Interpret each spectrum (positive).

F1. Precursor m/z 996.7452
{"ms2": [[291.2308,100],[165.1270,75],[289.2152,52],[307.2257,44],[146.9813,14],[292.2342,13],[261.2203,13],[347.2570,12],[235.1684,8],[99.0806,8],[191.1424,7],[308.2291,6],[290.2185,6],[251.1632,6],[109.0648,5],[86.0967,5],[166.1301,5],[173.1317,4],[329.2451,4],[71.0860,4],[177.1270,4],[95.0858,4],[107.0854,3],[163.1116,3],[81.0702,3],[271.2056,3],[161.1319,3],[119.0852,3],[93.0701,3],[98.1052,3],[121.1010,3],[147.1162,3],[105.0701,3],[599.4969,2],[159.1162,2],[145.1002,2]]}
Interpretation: Small ions: 109.0648 C7H9O+, 99.0806 C6H11O+, 86.0967 C5H12N+. No confident formula. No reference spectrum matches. Observed at 8.3 min.

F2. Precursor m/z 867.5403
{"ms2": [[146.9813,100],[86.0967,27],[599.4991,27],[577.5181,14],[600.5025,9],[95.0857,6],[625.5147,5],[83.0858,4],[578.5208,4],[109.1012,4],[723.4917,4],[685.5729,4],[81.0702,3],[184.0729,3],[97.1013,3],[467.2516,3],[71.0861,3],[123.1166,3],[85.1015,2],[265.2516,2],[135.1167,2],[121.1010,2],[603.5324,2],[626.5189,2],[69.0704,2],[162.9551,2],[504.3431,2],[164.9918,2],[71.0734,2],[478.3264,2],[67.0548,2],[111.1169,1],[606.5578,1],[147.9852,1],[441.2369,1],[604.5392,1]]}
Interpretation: Small ions: 95.0857 C7H11+, 86.0967 C5H12N+. No confident formula. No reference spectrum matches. Observed at 8.3 min.

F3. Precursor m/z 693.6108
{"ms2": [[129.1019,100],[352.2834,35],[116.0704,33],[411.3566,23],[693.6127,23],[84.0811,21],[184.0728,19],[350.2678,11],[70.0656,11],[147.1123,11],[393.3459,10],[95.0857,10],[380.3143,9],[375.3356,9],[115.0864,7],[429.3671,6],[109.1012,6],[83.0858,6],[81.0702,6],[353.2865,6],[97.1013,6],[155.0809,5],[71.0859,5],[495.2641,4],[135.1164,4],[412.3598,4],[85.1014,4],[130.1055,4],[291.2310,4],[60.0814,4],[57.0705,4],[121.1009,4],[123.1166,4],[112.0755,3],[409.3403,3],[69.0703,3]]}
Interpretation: C42H81N2O5+; most likely C42H80N2O5 as [M+H]+. No structure assigned. Likely class: Carboxylic acids and derivatives. (p = 0.90). Observed at 8.3 min.
Ranked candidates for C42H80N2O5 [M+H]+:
  CCCCCCCCC=CCCCCCCCC(=O)OC(CCCCCCCCCC)CCCCCCCC(=O)NC(CCCN)C(=O)O (14%)
  CCCCCCCCC=CCCCCCCCC(=O)OC(CCCCCCCCCCCCCCCC)CC(=O)NC(CCCN)C(=O)O (in silico) (7%)
  CCCCCCCCCCCCCCCC(CC(=O)NC(CCCN)C(=O)O)OC(=O)CCCCCCCCCC1CC1CCCCCC (5%)
  something else (74%)
Peak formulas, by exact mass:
  70.0656 C4H8N+
  71.0859 C5H11+
  81.0702 C6H9+
  83.0858 C6H11+
  84.0811 C5H10N+
  85.1014 C6H13+
  95.0857 C7H11+
  97.1013 C7H13+
  109.1012 C8H13+
  115.0864 C5H11N2O+
  116.0704 C5H10NO2+
  129.1019 C6H13N2O+
  135.1164 C10H15+
  147.1123 C6H15N2O2+
  155.0809 C7H11N2O2+
  184.0728 C9H12O4+•
  291.2310 C19H31O2+
  350.2678 C21H36NO3+
  352.2834 C21H38NO3+
  375.3356 C24H43N2O+
  380.3143 C23H42NO3+
  393.3459 C24H45N2O2+
  411.3566 C24H47N2O3+
  429.3671 C24H49N2O4+
  693.6127 precursor

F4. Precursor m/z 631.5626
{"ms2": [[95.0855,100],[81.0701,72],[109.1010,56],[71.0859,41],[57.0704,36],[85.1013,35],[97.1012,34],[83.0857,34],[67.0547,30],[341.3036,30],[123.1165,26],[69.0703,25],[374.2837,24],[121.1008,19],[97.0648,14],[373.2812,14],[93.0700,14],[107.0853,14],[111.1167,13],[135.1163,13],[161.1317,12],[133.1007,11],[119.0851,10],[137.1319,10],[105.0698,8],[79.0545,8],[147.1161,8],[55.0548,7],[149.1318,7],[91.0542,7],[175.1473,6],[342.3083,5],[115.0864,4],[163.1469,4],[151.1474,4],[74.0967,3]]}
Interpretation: C41H75O4+; most likely C41H76O5 as [M+H-H2O]+. No structure assigned. Likely class: Glycerolipids. (p = 0.86). Observed at 8.4 min.
Peak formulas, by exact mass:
  55.0548 C4H7+
  57.0704 C4H9+
  67.0547 C5H7+
  69.0703 C5H9+
  71.0859 C5H11+
  79.0545 C6H7+
  81.0701 C6H9+
  83.0857 C6H11+
  85.1013 C6H13+
  91.0542 C7H7+
  93.0700 C7H9+
  95.0855 C7H11+
  97.0648 C6H9O+
  97.1012 C7H13+
  105.0698 C8H9+
  107.0853 C8H11+
  109.1010 C8H13+
  111.1167 C8H15+
  119.0851 C9H11+
  133.1007 C10H13+
  135.1163 C10H15+
  137.1319 C10H17+
  147.1161 C11H15+
  149.1318 C11H17+
  161.1317 C12H17+
  175.1473 C13H19+
  341.3036 C21H41O3+

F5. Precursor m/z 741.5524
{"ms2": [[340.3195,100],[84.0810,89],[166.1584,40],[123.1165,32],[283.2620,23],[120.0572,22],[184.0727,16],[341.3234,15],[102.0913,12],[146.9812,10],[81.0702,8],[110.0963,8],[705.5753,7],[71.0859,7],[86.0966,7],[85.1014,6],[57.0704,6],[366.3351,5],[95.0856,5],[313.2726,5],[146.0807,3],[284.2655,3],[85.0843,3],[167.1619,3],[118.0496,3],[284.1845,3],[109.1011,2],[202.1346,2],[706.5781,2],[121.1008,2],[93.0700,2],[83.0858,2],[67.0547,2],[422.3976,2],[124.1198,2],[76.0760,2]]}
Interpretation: Small ions: 166.1584 C11H20N+, 110.0963 C7H12N+, 102.0913 C5H12NO+, 86.0966 C5H12N+, 85.1014 C6H13+, 84.0810 C5H10N+, 81.0702 C6H9+, 71.0859 C5H11+, 57.0704 C4H9+. No confident formula. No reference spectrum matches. Observed at 8.3 min.

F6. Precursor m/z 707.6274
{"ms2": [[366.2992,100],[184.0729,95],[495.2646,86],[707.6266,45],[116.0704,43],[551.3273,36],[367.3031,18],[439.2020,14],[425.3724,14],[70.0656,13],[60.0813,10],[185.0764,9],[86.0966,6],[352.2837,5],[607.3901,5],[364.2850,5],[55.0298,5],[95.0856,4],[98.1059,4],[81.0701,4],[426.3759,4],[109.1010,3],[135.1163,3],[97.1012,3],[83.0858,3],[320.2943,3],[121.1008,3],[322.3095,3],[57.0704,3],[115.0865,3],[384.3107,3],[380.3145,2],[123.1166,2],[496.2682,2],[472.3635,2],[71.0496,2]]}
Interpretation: Small ions: 116.0704 C5H10NO2+, 86.0966 C5H12N+, 70.0656 C4H8N+, 60.0813 C3H10N+. No confident formula. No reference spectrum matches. Observed at 8.1 min.

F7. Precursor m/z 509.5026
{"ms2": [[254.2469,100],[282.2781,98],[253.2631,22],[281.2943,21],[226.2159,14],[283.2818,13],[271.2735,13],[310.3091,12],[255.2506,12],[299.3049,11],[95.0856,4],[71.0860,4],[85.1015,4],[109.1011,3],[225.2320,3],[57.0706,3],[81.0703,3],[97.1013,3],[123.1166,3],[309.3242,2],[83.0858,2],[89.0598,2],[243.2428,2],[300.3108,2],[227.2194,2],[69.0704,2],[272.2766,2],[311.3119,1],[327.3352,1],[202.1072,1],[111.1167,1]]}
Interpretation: Likely N-[2-(tetradecanoylamino)ethyl]hexadecanamide, CCCCCCCCCCCCCCCC(=O)NCCNC(=O)CCCCCCCCCCCCC or a close isomer (C32H64N2O2, [M+H]+). (p = 0.78). Observed at 8.1 min.
Ranked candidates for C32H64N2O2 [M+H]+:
  N-[2-(tetradecanoylamino)ethyl]hexadecanamide, CCCCCCCCCCCCCCCC(=O)NCCNC(=O)CCCCCCCCCCCCC (78%)
  something else (22%)
Peak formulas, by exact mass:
  95.0856 C7H11+
  226.2159 C14H28NO+
  253.2631 C16H33N2+
  254.2469 C16H32NO+
  271.2735 C16H35N2O+
  281.2943 C18H37N2+
  282.2781 C18H36NO+
  299.3049 C18H39N2O+
  310.3091 C20H40NO+ (loss of C12H25NO)

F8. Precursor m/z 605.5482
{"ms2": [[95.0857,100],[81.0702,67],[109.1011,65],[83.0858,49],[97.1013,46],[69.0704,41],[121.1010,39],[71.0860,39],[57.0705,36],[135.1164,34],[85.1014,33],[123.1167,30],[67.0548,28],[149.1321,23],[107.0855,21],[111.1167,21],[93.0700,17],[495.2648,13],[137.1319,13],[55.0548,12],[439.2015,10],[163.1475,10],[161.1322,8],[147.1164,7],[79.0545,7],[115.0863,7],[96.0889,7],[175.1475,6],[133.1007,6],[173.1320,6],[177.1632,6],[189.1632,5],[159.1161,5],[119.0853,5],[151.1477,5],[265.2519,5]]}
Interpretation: Best ion formula, uncertain: C39H73O4+. Observed at 8.3 min.
Peak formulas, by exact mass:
  55.0548 C4H7+
  57.0705 C4H9+
  67.0548 C5H7+
  69.0704 C5H9+
  71.0860 C5H11+
  79.0545 C6H7+
  81.0702 C6H9+
  83.0858 C6H11+
  85.1014 C6H13+
  93.0700 C7H9+
  95.0857 C7H11+
  97.1013 C7H13+
  107.0855 C8H11+
  109.1011 C8H13+
  111.1167 C8H15+
  119.0853 C9H11+
  133.1007 C10H13+
  135.1164 C10H15+
  137.1319 C10H17+
  147.1164 C11H15+
  149.1321 C11H17+
  151.1477 C11H19+
  159.1161 C12H15+
  161.1322 C12H17+
  163.1475 C12H19+
  173.1320 C13H17+
  175.1475 C13H19+
  177.1632 C13H21+
  189.1632 C14H21+
  265.2519 C18H33O+

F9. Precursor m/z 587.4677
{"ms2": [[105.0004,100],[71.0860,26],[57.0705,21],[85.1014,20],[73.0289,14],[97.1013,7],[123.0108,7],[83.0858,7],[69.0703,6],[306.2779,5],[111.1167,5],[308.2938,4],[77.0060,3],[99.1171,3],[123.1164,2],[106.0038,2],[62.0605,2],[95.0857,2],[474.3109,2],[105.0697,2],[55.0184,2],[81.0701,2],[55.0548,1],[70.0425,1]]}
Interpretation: Best ion formula, uncertain: C34H67O5S+. (p = 0.66). Observed at 8.3 min.
Ranked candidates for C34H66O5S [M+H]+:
  CCCCCCCCCCCCCCOC(=O)CC[S+]([O-])CCC(=O)OCCCCCCCCCCCCCC (in silico) (15%)
  something else (85%)
Peak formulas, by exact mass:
  57.0705 C4H9+
  69.0703 C5H9+
  71.0860 C5H11+
  73.0289 C3H5O2+
  83.0858 C6H11+
  85.1014 C6H13+
  97.1013 C7H13+
  105.0004 C3H5O2S+
  111.1167 C8H15+
  123.0108 C3H7O3S+

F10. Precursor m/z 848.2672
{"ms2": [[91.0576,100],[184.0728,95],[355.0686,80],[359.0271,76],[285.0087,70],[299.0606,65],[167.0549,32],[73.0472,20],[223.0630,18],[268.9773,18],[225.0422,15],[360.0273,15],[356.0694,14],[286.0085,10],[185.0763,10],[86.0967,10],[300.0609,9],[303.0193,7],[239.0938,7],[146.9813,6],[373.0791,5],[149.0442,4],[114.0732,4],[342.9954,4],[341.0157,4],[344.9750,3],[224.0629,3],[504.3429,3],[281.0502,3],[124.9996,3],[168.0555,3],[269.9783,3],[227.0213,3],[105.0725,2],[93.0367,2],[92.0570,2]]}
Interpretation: Likely siloxane background ion. (p = 0.95). Observed at 8.3 min.

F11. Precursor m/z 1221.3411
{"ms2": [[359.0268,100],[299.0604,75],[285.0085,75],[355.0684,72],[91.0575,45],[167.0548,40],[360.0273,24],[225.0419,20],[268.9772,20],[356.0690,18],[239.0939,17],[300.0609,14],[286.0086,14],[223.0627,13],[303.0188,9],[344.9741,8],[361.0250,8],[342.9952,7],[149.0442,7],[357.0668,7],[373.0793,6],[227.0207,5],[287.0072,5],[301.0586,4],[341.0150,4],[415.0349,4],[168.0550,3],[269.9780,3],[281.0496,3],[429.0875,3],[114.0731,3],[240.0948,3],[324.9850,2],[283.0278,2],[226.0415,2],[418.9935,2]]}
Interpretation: Likely siloxane background ion. (p = 0.95). Observed at 8.4 min.

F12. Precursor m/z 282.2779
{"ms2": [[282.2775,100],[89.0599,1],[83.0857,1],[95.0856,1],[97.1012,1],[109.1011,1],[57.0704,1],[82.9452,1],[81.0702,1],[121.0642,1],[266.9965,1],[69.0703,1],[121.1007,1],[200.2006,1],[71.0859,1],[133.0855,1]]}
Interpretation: Ion formula C18H36NO+; adduct and structure open. (p = 0.98). Observed at 8.5 min.
Peak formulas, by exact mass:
  57.0704 C4H9+
  69.0703 C5H9+
  71.0859 C5H11+
  81.0702 C6H9+
  83.0857 C6H11+ (loss of C12H25NO)
  95.0856 C7H11+ (loss of C11H25NO)
  97.1012 C7H13+ (loss of C11H23NO)
  109.1011 C8H13+ (loss of C10H23NO)
  200.2006 C12H26NO+ (loss of C6H10)
  282.2775 precursor

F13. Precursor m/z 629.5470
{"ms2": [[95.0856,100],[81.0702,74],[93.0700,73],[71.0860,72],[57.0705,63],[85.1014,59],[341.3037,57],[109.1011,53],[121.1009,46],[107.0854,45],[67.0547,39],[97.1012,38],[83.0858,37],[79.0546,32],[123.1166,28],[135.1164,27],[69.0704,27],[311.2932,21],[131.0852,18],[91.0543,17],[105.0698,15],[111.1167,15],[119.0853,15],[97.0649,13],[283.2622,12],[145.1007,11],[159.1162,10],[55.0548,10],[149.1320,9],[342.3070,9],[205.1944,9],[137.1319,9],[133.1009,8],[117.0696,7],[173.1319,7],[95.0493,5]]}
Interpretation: Best ion formula, uncertain: C41H73O4+. (p = 0.74). Observed at 8.2 min.
Peak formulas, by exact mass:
  55.0548 C4H7+
  57.0705 C4H9+
  67.0547 C5H7+
  69.0704 C5H9+
  71.0860 C5H11+
  79.0546 C6H7+
  81.0702 C6H9+
  83.0858 C6H11+
  85.1014 C6H13+
  91.0543 C7H7+
  93.0700 C7H9+
  95.0493 C6H7O+
  95.0856 C7H11+
  97.0649 C6H9O+
  97.1012 C7H13+
  105.0698 C8H9+
  107.0854 C8H11+
  109.1011 C8H13+
  111.1167 C8H15+
  117.0696 C9H9+
  119.0853 C9H11+
  131.0852 C10H11+
  133.1009 C10H13+
  135.1164 C10H15+
  137.1319 C10H17+
  145.1007 C11H13+
  149.1320 C11H17+
  159.1162 C12H15+
  173.1319 C13H17+
  205.1944 C15H25+
  283.2622 C18H35O2+
  311.2932 C20H39O2+
  341.3037 C21H41O3+

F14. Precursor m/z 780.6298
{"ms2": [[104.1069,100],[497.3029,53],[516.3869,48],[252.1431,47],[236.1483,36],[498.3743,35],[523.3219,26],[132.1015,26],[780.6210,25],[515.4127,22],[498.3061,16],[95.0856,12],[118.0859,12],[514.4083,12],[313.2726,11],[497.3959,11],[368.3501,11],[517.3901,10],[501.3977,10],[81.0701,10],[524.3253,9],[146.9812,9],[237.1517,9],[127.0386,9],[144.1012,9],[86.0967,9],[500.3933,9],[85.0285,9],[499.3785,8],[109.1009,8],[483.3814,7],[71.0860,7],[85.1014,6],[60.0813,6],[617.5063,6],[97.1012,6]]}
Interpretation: Best ion formula, uncertain: C46H86NO8+. Observed at 8.4 min.
Peak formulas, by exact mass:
  60.0813 C3H10N+
  71.0860 C5H11+
  81.0701 C6H9+
  85.0285 C4H5O2+
  85.1014 C6H13+
  86.0967 C5H12N+
  95.0856 C7H11+
  97.1012 C7H13+
  104.1069 C5H14NO+
  109.1009 C8H13+
  118.0859 C5H12NO2+
  127.0386 C6H7O3+
  132.1015 C6H14NO2+
  144.1012 C7H14NO2+
  236.1483 C10H22NO5+
  252.1431 C10H22NO6+
  313.2726 C19H37O3+
  500.3933 C28H54NO6+
  514.4083 C29H56NO6+
  516.3869 C28H54NO7+

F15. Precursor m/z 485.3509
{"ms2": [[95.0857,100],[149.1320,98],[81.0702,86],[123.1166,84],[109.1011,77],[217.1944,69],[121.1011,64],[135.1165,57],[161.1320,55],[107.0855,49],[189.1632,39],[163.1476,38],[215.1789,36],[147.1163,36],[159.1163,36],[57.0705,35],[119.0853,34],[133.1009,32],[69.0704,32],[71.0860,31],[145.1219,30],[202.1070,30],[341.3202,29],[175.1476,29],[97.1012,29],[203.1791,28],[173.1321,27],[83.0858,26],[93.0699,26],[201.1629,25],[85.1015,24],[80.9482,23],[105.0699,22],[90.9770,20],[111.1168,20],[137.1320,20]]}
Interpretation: Best ion formula, uncertain: C26H55KO3P+. This ion alone may not settle the call. (p = 0.67). Observed at 7.8 min.
Peak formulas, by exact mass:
  57.0705 C4H9+
  69.0704 C5H9+
  71.0860 C5H11+
  81.0702 C6H9+
  83.0858 C6H11+
  85.1015 C6H13+
  93.0699 C7H9+
  95.0857 C7H11+
  97.1012 C7H13+
  105.0699 C8H9+
  107.0855 C8H11+
  109.1011 C8H13+
  111.1168 C8H15+
  119.0853 C9H11+
  133.1009 C10H13+
  135.1165 C10H15+
  137.1320 C10H17+
  147.1163 C11H15+
  149.1320 C11H17+
  161.1320 C12H17+
  163.1476 C12H19+
  175.1476 C13H19+
  189.1632 C14H21+
  203.1791 C15H23+
  217.1944 C16H25+

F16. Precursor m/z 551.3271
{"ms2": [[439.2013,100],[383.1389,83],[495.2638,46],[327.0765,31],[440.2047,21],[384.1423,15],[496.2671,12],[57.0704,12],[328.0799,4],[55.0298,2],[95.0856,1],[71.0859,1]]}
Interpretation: Tentatively bis(2,4-ditert-butylphenyl) phenyl phosphate, CC(C)(C)c1ccc(OP(=O)(Oc2ccccc2)Oc2ccc(C(C)(C)C)cc2C(C)(C)C)c(C(C)(C)C)c1 (C34H47O4P, [M+H]+). (p = 0.69). Observed at 8.2 min.
Ranked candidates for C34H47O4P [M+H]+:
  bis(2,4-ditert-butylphenyl) phenyl phosphate, CC(C)(C)c1ccc(OP(=O)(Oc2ccccc2)Oc2ccc(C(C)(C)C)cc2C(C)(C)C)c(C(C)(C)C)c1 (69%)
  something else (31%)
Peak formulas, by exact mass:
  57.0704 C4H9+
  327.0765 C18H16O4P+
  383.1389 C22H24O4P+ (loss of C12H24)
  439.2013 C26H32O4P+ (loss of C8H16)
  495.2638 C30H40O4P+ (loss of C4H8)

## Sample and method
Sample origin: Mus musculus
Instrument: Q Exactive Plus
Treatment: acetamiprid
Material: cells
Strain: Neuro-2a
Project: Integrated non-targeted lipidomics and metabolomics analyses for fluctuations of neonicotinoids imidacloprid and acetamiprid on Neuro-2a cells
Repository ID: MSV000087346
